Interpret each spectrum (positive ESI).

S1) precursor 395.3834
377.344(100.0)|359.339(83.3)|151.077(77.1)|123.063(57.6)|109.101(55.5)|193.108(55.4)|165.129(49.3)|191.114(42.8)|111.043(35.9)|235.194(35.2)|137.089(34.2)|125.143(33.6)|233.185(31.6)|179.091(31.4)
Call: By mass alone: 109.101 C8H13+. Retention 30.1 min.

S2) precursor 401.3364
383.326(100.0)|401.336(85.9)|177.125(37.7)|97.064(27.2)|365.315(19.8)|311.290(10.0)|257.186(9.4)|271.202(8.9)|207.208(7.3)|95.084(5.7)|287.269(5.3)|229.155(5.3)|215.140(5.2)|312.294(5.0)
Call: Best ion formula, uncertain: C22H45N2O4+. This scan alone may not settle the call. (p = 0.72). Retention 31.5 min.
Peak formulas, by exact mass: m/z 215.140 C10H19N2O3+; m/z 229.155 C11H21N2O3+; m/z 257.186 C13H25N2O3+; m/z 271.202 C14H27N2O3+; m/z 287.269 C16H35N2O2+; m/z 365.315 C22H41N2O2+; m/z 383.326 C22H43N2O3+; m/z 401.336 C22H45N2O4+ (precursor)

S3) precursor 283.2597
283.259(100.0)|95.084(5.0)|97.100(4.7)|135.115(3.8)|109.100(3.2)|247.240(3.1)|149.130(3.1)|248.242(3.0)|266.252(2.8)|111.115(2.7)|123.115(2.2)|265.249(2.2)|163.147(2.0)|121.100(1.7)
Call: Losses from the precursor: H2O to 265.249. Retention 26.8 min.

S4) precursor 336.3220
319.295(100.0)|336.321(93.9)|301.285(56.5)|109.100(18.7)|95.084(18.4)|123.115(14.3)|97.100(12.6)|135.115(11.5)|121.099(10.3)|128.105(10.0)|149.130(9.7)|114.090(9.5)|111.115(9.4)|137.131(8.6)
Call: Losses from the precursor: NH3 to 319.295, H2O + NH3 to 301.285. Retention 32.3 min.

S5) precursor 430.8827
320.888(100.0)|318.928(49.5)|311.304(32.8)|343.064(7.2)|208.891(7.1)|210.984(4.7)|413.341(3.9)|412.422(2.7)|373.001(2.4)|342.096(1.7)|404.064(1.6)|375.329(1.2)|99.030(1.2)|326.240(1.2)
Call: Likely inorganic or metal-containing ion. (p = 0.80). Retention 29.8 min.

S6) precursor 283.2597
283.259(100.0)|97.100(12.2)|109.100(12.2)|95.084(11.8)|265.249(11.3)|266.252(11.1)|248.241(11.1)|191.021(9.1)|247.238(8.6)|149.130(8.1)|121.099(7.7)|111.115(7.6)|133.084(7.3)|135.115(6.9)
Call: Losses from the precursor: H2O to 265.249, 2 H2O to 247.238. Retention 28.7 min.

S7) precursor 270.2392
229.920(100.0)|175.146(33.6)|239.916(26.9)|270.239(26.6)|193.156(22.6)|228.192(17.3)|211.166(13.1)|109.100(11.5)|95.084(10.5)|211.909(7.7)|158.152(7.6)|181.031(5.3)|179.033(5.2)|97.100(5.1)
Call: Losses from the precursor: C3H6 to 228.192, C3H9N to 211.166. Retention 28.6 min.

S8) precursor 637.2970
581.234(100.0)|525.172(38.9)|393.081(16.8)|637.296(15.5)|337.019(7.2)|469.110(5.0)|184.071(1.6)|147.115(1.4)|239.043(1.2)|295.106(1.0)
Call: Candidate ion formulas, none certain: C31H45N2O12+ (score 0.16, explains 92%). Losses from the precursor: C4H8 to 581.234. Retention 30.8 min.

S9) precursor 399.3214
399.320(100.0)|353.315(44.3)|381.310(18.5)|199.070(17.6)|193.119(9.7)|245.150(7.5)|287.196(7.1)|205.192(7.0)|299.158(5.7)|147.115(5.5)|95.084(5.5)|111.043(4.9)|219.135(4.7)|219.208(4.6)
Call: Losses from the precursor: H2O to 381.310, CH2O2 to 353.315. Retention 29.6 min.

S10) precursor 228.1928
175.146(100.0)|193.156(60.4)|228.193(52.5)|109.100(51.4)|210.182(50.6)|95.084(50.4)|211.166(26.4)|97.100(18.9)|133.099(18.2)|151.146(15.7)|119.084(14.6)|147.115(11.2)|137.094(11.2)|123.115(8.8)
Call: Losses from the precursor: NH3 to 211.166, H2O to 210.182, H2O + NH3 to 193.156. Retention 28.3 min.

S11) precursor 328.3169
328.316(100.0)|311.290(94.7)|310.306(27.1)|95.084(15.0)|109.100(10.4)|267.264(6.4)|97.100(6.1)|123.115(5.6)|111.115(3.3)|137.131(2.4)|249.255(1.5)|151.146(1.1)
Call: Losses from the precursor: NH3 to 311.290, H2O to 310.306. Retention 28.4 min.

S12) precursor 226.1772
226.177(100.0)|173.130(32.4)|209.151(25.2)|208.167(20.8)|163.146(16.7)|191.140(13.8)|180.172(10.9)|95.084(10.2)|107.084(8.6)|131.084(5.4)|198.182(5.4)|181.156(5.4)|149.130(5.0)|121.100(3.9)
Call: Losses from the precursor: NH3 to 209.151, H2O to 208.167, H2O + NH3 to 191.140, CH2O2 to 180.172. Retention 28.5 min.

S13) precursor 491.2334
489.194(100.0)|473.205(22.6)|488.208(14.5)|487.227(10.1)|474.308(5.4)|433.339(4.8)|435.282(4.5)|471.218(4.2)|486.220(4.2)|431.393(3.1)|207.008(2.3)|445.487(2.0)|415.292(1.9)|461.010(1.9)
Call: Best ion formula, uncertain: C32H31N2O3+. This scan alone may not settle the call. Retention 31.8 min.

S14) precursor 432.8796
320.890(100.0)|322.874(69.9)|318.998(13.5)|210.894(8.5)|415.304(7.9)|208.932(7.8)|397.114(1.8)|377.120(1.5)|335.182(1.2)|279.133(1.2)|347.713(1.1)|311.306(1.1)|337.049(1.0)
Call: Likely inorganic or metal-containing ion. This scan alone may not settle the call. (p = 0.78). Retention 30.2 min.

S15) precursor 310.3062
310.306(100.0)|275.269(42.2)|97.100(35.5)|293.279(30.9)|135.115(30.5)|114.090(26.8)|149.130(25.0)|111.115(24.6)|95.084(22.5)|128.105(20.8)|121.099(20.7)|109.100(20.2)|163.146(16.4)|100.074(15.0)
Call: Losses from the precursor: NH3 to 293.279, H2O + NH3 to 275.269. Retention 30.5 min.

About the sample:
Organism: Homo sapiens
MS platform: LTQ Orbitrap Velos
Sample metadata: extract: MPLEx chloroform/methanol, organic phase (lipids); strain: Calu-3; treatment: pandemic H1N1 influenza virus (Cal04); material: cultured lung cells, lipid extract; method: lipidomics LC-MS/MS, positive mode, C18 column, LTQ Orbitrap Velos; time: 48 h
Dataset: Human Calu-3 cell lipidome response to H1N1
Keywords: omics, lipidomics, H7N9
Accession: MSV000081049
